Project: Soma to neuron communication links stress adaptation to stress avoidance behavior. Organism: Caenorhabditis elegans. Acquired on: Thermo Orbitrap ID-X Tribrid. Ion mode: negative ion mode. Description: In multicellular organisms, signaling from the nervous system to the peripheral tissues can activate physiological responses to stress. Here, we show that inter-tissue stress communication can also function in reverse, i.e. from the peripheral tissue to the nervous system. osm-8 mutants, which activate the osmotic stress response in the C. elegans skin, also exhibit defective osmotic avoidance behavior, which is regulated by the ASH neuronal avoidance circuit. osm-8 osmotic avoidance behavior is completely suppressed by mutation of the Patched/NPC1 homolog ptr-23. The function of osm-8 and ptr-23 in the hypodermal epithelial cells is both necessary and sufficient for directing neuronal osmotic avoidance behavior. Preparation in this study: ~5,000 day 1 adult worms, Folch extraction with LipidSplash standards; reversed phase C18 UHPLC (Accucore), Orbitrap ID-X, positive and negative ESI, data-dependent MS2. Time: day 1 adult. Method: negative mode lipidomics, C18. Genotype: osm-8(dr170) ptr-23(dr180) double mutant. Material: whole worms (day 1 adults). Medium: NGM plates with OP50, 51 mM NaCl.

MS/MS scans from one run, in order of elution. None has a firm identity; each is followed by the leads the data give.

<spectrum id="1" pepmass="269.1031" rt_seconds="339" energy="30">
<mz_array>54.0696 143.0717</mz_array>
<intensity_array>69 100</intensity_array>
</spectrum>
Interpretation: Best ion formula, uncertain: C13H17O6-. Another ion of the same compound would help confirm this. The spectrum may be mixed.

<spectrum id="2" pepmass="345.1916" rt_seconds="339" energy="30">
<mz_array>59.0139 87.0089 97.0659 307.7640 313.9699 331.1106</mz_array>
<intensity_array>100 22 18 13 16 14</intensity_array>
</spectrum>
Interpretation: Best ion formula, uncertain: C17H29O7-. The spectrum may be mixed.

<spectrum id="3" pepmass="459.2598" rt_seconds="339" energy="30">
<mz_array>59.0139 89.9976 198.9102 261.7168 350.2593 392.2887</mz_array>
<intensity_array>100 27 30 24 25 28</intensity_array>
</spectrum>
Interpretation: Best ion formula, uncertain: C23H39O9-. Another ion of the same compound would help confirm this. The spectrum may be mixed.

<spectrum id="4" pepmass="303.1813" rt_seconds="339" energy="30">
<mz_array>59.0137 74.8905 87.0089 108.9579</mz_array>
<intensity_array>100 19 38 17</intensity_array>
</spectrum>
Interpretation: Fragment formulas: 87.0089 C3H3O3-, 59.0137 C2H3O2-. Best ion formula, uncertain: C15H27O6-. The spectrum may be mixed.

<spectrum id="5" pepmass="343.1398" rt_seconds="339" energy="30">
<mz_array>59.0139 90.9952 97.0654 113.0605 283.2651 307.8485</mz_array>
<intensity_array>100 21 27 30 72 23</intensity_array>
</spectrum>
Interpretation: Best ion formula, uncertain: C16H23O8-. A better scan would help confirm this. The spectrum may be mixed.

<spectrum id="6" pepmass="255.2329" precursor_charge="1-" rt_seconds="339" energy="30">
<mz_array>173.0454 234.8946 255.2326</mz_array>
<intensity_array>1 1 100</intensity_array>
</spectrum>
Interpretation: Best ion formula, uncertain: C16H31O2-. A better scan would help confirm this.

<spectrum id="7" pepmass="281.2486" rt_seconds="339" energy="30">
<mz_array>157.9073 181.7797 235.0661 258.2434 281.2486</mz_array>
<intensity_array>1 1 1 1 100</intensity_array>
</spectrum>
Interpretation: Best ion formula, uncertain: C18H33O2-. A better scan would help confirm this.

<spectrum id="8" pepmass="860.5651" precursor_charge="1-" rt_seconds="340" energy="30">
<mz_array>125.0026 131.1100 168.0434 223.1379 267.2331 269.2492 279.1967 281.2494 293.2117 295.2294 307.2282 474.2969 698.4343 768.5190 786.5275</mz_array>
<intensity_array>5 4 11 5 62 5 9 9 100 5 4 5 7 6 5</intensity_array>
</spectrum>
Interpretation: A weak lead: PC 36:3;O2, C44H82NO10P, [M+HCOO]-.

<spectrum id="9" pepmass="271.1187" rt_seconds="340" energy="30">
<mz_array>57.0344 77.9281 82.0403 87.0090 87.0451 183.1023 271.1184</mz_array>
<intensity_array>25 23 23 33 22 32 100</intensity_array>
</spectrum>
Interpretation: Ion formula C13H19O6-; adduct and structure open. A better scan would help confirm this.

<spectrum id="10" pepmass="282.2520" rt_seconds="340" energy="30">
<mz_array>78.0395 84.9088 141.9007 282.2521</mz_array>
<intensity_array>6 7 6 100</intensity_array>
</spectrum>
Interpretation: Best ion formula, uncertain: C18H33O2-. What was isolated is the M+1 isotope of that ion.

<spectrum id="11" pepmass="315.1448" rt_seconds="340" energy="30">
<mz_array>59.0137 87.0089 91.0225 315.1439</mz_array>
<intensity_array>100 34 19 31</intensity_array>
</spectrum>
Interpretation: Ion formula C15H23O7-; adduct and structure open. A better scan would help confirm this.

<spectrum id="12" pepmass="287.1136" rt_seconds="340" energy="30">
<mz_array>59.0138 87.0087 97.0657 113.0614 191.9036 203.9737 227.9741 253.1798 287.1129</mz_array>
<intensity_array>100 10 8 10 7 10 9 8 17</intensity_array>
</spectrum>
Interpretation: Best ion formula, uncertain: C13H19O7-. The spectrum may be mixed.

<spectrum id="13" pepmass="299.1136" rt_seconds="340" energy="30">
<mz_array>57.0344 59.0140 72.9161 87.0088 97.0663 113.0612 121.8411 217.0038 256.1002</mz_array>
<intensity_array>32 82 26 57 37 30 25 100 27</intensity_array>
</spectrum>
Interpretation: Best ion formula, uncertain: C14H19O7-. A better scan would help confirm this. The spectrum may be mixed.

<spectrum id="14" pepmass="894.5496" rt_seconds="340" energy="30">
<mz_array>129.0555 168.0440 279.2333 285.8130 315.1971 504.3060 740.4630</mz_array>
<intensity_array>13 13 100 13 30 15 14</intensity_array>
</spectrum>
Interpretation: Best ion formula, uncertain: C48H81NO12P-. A better scan would help confirm this.

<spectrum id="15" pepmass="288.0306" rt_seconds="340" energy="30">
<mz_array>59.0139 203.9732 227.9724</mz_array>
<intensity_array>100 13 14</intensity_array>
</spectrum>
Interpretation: Tentative formulas, best first: C11H12Cl2N3O2- 0.57. If right, neutral C11H13Cl2N3O2, [M-H]-. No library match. The spectrum may be mixed.

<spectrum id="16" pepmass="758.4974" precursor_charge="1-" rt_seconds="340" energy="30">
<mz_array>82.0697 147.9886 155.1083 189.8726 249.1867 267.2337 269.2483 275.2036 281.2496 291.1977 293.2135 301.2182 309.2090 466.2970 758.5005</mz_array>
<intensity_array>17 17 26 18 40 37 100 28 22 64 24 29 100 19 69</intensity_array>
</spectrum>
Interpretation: Best ion formula, uncertain: C40H73NO10P-.

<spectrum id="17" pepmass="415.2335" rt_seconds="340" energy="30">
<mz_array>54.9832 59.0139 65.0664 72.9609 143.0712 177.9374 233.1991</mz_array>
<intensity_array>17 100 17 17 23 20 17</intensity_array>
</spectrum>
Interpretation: Ion formula C21H35O8-; adduct and structure open. A better scan would help confirm this. The spectrum may be mixed.

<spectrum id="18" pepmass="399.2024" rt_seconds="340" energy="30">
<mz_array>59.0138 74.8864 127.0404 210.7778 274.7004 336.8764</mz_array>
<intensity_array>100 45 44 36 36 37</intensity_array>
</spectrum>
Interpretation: Best ion formula, uncertain: C20H31O8-. A better scan would help confirm this. Some main peaks are unassigned, so the spectrum may be mixed. The spectrum may be mixed.

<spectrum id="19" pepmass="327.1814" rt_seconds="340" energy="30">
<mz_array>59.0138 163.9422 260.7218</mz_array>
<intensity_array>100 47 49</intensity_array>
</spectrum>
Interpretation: Best ion formula, uncertain: C17H27O6-. A better scan would help confirm this. The spectrum may be mixed.
